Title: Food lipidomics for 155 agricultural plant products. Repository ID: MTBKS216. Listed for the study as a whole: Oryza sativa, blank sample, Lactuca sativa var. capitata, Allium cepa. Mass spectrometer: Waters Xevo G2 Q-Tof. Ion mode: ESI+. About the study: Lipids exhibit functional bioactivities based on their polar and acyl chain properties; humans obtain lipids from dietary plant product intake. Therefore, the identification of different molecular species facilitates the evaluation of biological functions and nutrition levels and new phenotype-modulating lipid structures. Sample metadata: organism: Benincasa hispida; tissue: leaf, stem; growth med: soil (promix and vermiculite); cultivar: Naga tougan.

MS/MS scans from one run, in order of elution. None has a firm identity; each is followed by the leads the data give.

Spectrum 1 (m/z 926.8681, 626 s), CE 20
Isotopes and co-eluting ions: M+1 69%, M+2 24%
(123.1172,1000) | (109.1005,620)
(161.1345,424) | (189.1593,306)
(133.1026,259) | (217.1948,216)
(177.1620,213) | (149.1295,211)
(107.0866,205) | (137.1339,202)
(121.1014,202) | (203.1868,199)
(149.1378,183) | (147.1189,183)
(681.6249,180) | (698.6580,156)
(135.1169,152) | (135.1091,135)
Fragments with one fitting formula: 135.1169 C10H15+, 123.1172 C9H15+, 109.1005 C8H13+.

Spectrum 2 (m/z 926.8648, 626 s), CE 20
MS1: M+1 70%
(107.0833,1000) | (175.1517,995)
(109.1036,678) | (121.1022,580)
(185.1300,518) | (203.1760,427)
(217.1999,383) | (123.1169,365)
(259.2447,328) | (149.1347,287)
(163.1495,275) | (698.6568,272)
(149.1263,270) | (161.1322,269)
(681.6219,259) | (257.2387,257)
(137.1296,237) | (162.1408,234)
Fragments with one fitting formula: 161.1322 C12H17+, 123.1169 C9H15+.

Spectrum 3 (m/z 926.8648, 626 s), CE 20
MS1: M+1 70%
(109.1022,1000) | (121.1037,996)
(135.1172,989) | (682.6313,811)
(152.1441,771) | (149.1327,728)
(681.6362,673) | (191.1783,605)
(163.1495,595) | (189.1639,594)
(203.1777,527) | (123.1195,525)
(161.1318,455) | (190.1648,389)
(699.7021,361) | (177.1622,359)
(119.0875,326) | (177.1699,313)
Fragments with one fitting formula: 161.1318 C12H17+, 152.1441 C10H18N+, 149.1327 C11H17+, 135.1172 C10H15+.

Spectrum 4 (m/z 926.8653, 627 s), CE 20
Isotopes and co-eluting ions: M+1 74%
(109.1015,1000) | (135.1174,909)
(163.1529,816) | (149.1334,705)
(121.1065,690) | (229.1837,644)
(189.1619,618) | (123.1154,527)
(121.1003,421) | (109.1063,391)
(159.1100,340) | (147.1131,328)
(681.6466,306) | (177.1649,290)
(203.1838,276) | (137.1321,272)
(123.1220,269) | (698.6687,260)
Fragments with one fitting formula: 147.1131 C6H15N2O2+, 137.1321 C10H17+, 135.1174 C10H15+, 109.1015 C8H13+.

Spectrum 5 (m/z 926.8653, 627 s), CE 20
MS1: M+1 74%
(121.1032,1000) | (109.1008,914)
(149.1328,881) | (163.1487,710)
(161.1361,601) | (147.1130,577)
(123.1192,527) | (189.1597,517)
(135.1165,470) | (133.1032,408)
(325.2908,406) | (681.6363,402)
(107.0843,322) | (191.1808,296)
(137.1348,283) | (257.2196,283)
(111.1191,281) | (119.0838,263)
Fragments with one fitting formula: 163.1487 C12H19+, 149.1328 C11H17+, 147.1130 C6H15N2O2+, 135.1165 C10H15+, 109.1008 C8H13+.

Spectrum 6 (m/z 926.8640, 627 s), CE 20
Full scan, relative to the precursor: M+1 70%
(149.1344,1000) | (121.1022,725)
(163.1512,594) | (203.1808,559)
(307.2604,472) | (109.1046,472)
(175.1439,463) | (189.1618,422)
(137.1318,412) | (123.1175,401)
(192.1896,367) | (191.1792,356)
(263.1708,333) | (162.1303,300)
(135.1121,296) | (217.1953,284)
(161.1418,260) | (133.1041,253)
Fragments with one fitting formula: 137.1318 C10H17+, 135.1121 C5H15N2O2+, 123.1175 C9H15+.

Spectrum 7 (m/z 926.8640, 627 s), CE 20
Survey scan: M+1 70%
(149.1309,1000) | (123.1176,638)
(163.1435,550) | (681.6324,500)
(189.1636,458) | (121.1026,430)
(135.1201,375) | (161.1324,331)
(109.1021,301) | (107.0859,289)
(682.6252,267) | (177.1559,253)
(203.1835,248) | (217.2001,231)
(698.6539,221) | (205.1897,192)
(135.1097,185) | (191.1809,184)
Fragments with one fitting formula: 163.1435 C7H19N2O2+, 161.1324 C12H17+, 123.1176 C9H15+, 107.0859 C8H11+.

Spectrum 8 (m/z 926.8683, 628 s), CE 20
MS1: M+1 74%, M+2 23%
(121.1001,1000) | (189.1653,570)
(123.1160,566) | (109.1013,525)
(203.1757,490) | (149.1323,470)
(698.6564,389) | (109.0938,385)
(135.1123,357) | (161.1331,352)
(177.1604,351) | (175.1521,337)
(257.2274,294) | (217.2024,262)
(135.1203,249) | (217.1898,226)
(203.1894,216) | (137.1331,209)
Fragments with one fitting formula: 161.1331 C12H17+, 149.1323 C11H17+, 137.1331 C10H17+, 135.1123 C5H15N2O2+, 123.1160 C9H15+, 109.1013 C8H13+.

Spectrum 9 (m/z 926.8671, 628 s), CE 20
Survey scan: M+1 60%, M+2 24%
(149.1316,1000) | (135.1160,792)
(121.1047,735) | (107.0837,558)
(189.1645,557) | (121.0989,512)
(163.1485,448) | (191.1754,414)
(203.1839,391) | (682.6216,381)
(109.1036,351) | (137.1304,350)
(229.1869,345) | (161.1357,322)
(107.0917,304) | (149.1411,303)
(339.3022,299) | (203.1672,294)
Fragments with one fitting formula: 163.1485 C12H19+, 135.1160 C10H15+.

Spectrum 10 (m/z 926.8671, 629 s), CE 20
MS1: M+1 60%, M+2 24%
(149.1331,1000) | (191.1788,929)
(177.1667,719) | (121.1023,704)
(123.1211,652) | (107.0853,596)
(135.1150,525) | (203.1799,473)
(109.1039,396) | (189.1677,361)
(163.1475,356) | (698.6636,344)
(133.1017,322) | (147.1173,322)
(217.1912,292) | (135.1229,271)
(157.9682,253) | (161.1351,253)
Fragments with one fitting formula: 163.1475 C12H19+, 149.1331 C11H17+, 147.1173 C11H15+, 133.1017 C10H13+, 107.0853 C8H11+.

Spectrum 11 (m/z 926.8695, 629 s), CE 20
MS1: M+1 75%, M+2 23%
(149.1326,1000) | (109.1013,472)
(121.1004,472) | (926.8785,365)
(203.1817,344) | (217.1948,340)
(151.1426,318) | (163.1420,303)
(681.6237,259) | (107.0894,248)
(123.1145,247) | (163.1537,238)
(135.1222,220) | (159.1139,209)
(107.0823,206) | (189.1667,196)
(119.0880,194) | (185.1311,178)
Fragments with one fitting formula: 149.1326 C11H17+, 109.1013 C8H13+.

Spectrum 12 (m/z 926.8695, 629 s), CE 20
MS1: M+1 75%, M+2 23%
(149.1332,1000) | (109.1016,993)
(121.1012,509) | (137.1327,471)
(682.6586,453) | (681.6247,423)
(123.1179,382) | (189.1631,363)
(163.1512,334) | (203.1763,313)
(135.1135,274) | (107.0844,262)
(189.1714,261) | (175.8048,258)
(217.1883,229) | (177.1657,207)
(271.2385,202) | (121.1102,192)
Fragments with one fitting formula: 149.1332 C11H17+, 137.1327 C10H17+, 109.1016 C8H13+.

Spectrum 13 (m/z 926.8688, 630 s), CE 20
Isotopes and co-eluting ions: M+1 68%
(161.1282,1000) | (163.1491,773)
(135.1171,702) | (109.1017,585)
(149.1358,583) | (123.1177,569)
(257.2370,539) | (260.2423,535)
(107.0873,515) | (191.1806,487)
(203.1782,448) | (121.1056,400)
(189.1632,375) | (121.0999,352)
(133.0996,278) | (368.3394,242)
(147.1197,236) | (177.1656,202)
Fragments with one fitting formula: 135.1171 C10H15+, 109.1017 C8H13+.

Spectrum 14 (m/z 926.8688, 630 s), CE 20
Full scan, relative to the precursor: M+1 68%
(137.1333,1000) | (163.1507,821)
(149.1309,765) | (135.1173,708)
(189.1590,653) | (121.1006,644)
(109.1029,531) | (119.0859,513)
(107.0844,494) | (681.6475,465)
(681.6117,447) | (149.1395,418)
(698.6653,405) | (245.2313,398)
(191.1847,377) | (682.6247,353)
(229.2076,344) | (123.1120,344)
Fragments with one fitting formula: 149.1395 C5H17N4O+, 137.1333 C10H17+, 135.1173 C10H15+, 119.0859 C9H11+.

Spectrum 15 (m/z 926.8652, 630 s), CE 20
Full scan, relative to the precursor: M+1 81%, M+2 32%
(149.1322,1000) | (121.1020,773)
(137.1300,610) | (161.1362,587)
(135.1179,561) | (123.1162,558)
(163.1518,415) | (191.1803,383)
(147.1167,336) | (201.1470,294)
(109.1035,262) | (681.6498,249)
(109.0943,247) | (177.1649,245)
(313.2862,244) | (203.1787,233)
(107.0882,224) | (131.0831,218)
Fragments with one fitting formula: 149.1322 C11H17+, 147.1167 C11H15+, 123.1162 C9H15+.
